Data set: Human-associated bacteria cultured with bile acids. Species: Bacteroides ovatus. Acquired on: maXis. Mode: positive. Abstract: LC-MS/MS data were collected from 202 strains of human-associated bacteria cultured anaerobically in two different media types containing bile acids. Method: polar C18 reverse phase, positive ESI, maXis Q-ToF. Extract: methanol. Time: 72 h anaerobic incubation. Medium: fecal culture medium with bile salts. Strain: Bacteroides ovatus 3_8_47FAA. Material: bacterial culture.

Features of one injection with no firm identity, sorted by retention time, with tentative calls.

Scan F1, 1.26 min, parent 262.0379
(83.0610, 305)  (84.0442, 748)[C4H6NO+ loss of C5H6O5S]  (86.0969, 895)  (100.0213, 790)[C4H6NS+ loss of C5H6O6]  (107.0492, 282)[C7H7O+ loss of C2H5NO5S]  (132.1042, 553)  (168.0109, 229)[C7H6NO2S+ loss of C2H6O4]  (172.0067, 1000)[C6H6NO3S+ loss of C3H6O3]  (180.0112, 282)[C8H6NO2S+ loss of CH6O4]  (197.1280, 621)
Annotation: Ion C9H12NO6S+, likely [M+H]+ of C9H11NO6S; structure open. Confidence 0.76.

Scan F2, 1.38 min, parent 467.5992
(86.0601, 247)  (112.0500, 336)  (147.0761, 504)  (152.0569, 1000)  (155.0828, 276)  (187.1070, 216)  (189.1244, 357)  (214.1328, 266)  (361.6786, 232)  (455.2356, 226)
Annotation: Small ions: 147.0761 C5H11N2O3+, 112.0500 C4H6N3O+, 86.0601 C4H8NO+.

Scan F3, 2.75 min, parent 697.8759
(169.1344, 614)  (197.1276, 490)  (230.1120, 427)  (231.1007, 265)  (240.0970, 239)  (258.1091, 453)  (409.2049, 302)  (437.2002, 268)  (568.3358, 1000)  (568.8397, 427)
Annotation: Small ions: 169.1344 C9H17N2O+.
